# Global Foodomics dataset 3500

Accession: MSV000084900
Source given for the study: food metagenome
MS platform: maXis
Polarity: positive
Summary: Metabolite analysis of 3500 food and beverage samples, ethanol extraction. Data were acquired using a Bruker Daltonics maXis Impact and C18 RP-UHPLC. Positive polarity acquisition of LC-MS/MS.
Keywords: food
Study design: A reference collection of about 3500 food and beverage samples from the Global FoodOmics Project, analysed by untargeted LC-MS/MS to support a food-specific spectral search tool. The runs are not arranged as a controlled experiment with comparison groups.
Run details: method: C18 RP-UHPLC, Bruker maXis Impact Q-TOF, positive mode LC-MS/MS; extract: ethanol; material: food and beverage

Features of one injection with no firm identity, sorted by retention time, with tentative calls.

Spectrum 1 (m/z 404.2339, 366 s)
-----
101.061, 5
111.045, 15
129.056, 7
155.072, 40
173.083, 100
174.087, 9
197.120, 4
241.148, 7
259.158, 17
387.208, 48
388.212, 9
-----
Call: Tentative composition C19H34NO8+. This scan alone may not settle the call. (p = 0.67).
Assigned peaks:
173.083: C8H13O4+
155.072: C8H11O3+
129.056: C6H9O3+
111.045: C6H7O2+
101.061: C5H9O2+
Chance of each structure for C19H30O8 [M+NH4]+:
CC1(C)COC(=O)CCCCC(=O)OCCOC(=O)CCCCC(=O)OC1, p=0.27
other, p=0.73

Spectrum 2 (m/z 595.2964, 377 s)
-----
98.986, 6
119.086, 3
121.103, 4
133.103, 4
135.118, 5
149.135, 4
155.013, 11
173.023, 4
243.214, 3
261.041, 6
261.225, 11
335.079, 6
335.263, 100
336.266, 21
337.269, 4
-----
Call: Probably LPI 18:3, C27H47O12P, as [M+H]+. (p = 0.78).
Assigned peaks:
335.263: C21H35O3+
335.079: C9H20O11P+
261.041: C13H9O6+
135.118: C10H15+
98.986: H4O4P+

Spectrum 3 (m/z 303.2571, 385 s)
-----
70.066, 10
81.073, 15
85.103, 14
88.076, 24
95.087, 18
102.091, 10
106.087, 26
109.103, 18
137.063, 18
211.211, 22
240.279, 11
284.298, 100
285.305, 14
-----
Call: Fragments with one fitting formula: 95.087 C7H11+, 88.076 C4H10NO+, 85.103 C6H13+, 70.066 C4H8N+.

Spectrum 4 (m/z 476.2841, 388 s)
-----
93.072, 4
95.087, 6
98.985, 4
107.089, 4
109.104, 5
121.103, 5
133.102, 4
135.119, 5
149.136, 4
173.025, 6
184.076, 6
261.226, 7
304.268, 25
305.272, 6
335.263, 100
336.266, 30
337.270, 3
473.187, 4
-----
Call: Ion formula C23H43NO7P+; adduct and structure open. Likely class: Glycerophospholipids. This scan alone may not settle the call. (p = 0.92).
Assigned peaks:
335.263: C21H35O3+
304.268: C20H34NO+
184.076: C12H10NO+
133.102: C10H13+
121.103: C9H13+
98.985: H4O4P+
95.087: C7H11+

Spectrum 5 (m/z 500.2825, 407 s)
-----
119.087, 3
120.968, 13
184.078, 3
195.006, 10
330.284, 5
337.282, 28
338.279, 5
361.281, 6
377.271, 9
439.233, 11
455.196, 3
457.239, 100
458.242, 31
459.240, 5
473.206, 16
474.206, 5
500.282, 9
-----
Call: Tentative composition C25H43NO7P+. This spectrum alone may not be enough to confirm it. (p = 0.54).
Assigned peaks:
500.282: C25H43NO7P+ precursor
457.239: C23H38O7P+ loss of C2H5N
377.271: C23H37O4+
195.006: C5H8O6P+
120.968: C2H2O4P+

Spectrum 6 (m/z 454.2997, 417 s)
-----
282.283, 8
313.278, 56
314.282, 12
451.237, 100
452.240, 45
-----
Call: Ion formula C21H45NO7P+; adduct and structure open. Much of the strong signal is not assigned to this ion.

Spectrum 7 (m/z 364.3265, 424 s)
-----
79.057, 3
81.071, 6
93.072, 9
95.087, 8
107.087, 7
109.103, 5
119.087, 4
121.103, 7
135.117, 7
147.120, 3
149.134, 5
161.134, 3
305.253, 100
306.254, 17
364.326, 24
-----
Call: Ion C23H42NO2+, likely [M]+ of C23H42NO2; structure open. Much of the strong signal is not assigned to this ion.

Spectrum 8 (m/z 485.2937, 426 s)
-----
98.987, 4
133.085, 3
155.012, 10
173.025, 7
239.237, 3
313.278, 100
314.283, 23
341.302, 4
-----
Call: Probably LPG 16:0, C22H45O9P, as [M+H]+. This scan alone may not settle the call. (p = 0.78).
Assigned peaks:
313.278: C19H37O3+

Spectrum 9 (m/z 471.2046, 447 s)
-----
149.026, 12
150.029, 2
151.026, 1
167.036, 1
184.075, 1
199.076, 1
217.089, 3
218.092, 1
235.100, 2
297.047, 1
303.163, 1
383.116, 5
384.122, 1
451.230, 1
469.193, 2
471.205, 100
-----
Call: Tentative composition C24H32NaO8+. Another ion of the same compound would help confirm this. (p = 0.78).
Assigned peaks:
471.205: C24H32NaO8+ precursor
383.116: C19H20NaO7+ loss of C5H12O
303.163: C18H23O4+
235.100: C13H15O4+
167.036: C8H7O4+
151.026: C4H7O6+
149.026: C8H5O3+

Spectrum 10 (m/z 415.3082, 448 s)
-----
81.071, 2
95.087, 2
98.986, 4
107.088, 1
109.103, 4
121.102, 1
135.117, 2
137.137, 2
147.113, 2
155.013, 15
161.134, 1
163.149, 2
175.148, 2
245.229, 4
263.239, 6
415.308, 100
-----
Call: Candidate ion formulas, none certain: C24H39N4O2+ 0.13. Fragments with one fitting formula: 161.134 C12H17+, 121.102 C9H13+, 109.103 C8H13+, 107.088 C8H11+, 95.087 C7H11+, 81.071 C6H9+.

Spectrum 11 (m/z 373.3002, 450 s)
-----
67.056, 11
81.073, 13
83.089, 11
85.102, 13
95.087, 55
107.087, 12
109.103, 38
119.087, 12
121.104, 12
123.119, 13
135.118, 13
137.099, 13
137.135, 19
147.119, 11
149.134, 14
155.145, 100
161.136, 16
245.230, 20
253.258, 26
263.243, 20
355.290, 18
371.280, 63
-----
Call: Tentatively the lipid MG 18:1;O (C21H40O5, [M+H]+). (p = 0.66).
Assigned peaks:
245.230: C18H29+
155.145: C10H19O+
149.134: C11H17+
147.119: C11H15+
137.135: C10H17+
135.118: C10H15+
123.119: C9H15+
119.087: C9H11+
107.087: C8H11+
95.087: C7H11+
85.102: C6H13+
67.056: C5H7+

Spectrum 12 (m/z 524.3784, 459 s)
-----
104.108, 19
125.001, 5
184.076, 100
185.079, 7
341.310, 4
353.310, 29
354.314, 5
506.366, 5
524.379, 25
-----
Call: Ion formula C26H55NO7P+; adduct and structure open. Likely class: Glycerophospholipids. This scan alone may not settle the call. (p = 0.94).
Assigned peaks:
524.379: C26H55NO7P+ precursor
506.366: C26H53NO6P+ loss of H2O
125.001: C2H6O4P+
104.108: C5H14NO+

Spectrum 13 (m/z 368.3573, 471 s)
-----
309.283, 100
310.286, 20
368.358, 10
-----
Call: Ion C23H46NO2+, likely [M]+ of C23H46NO2; structure open. (p = 0.83).
Assigned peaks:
309.283: C20H37O2+ loss of C3H9N

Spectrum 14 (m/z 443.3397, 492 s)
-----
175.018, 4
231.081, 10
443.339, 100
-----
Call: Tentative composition C23H48NaO6+. Another ion of the same compound would help confirm this.

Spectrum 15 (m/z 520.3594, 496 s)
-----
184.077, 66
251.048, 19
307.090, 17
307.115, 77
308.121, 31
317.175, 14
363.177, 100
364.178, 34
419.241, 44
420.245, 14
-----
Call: Tentative composition C30H51NO4P+. (p = 0.63).
Assigned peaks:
363.177: C20H28O4P+
184.077: C12H10NO+

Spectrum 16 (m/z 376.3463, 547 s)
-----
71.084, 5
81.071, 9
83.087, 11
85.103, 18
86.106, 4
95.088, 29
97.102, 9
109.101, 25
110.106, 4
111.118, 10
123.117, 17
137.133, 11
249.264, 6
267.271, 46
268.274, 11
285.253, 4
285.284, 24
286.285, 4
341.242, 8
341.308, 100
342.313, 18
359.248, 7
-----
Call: Probably MG 18:0, C21H42O4, as [M+NH4]+. (p = 0.72).
Assigned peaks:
341.308: C21H41O3+ loss of H2O + NH3
267.271: C18H35O+
137.133: C10H17+
123.117: C9H15+
111.118: C8H15+
109.101: C8H13+
97.102: C7H13+
95.088: C7H11+
85.103: C6H13+
83.087: C6H11+
81.071: C6H9+

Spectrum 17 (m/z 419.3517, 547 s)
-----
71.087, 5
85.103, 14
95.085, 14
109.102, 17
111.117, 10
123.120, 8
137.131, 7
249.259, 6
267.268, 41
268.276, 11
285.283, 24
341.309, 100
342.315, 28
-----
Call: Candidate ion formulas, none certain: C27H47O3+ 0.60. If C27H47O3+: fragment formulas: 341.309 C21H41O3+, 285.283 C18H37O2+, 267.268 C18H35O+, 249.259 C18H33+, 111.117 C8H15+, 109.102 C8H13+, 95.085 C7H11+, 71.087 C5H11+.

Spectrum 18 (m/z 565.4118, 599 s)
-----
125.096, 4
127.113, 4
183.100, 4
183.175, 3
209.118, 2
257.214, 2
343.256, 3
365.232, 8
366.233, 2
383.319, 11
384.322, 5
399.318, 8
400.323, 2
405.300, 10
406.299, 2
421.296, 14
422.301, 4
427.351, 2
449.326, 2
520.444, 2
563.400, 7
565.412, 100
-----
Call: Tentative composition C31H58NaO7+.
Assigned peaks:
565.412: C31H58NaO7+ precursor
449.326: C25H46NaO5+
421.296: C23H42NaO5+
405.300: C23H42NaO4+
365.232: C19H34NaO5+
257.214: C15H29O3+
183.175: C12H23O+
183.100: C8H16NaO3+
127.113: C8H15O+

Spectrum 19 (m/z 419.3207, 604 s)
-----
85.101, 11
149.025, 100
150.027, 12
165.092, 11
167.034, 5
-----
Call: [M+H]+ of C26H42O4; probably Diisononyl phthalate, CC(C)CCCCCCOC(=O)c1ccccc1C(=O)OCCCCCCC(C)C or a near isomer. (p = 0.70).
Assigned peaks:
167.034: C8H7O4+
165.092: C10H13O2+
149.025: C8H5O3+
85.101: C6H13+
Chance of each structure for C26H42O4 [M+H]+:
Diisononyl phthalate, CC(C)CCCCCCOC(=O)c1ccccc1C(=O)OCCCCCCC(C)C, p=0.43
Dinonyl phthalate, CCCCCCCCCOC(=O)c1ccccc1C(=O)OCCCCCCCCC, p=0.05
Bis(3,5,5-trimethylhexyl) phthalate, CC(CCOC(=O)c1ccccc1C(=O)OCCC(C)CC(C)(C)C)CC(C)(C)C, p=0.04
other, p=0.48

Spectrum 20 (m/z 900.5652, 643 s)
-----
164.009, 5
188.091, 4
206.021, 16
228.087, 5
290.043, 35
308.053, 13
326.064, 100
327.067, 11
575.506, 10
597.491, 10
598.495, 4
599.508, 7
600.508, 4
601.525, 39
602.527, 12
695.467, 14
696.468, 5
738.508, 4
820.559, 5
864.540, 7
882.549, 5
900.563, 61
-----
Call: Tentatively CCCCCC=CCC=CCCCCCCCC(=O)OC(COC(=O)CCCCCCCCCCCCCCC)COP(=O)(O)OCCNCC1(O)OCC(O)C(O)C1O or a related isomer (C45H84NO13P, [M+Na]+). Likely class: Glycerophospholipids. (p = 0.67).
Assigned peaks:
900.563: C45H84NNaO13P+ precursor
882.549: C45H82NNaO12P+ loss of H2O
738.508: C39H74NNaO8P+
164.009: C2H8NNaO4P+
Chance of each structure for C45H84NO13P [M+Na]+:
CCCCCC=CCC=CCCCCCCCC(=O)OC(COC(=O)CCCCCCCCCCCCCCC)COP(=O)(O)OCCNCC1(O)OCC(O)C(O)C1O, p=0.67
CCCCCC=CCC=CCCCCCCCC(=O)OC(COC(=O)CCCCCCCCCCCCCCC)COP(=O)(O)OCCNC1OC(CO)C(O)C(O)C1O, p=0.05
other, p=0.28

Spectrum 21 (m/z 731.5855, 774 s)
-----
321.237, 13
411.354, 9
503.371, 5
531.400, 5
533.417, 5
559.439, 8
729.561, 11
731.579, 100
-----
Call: Tentative composition C43H80NaO7+.
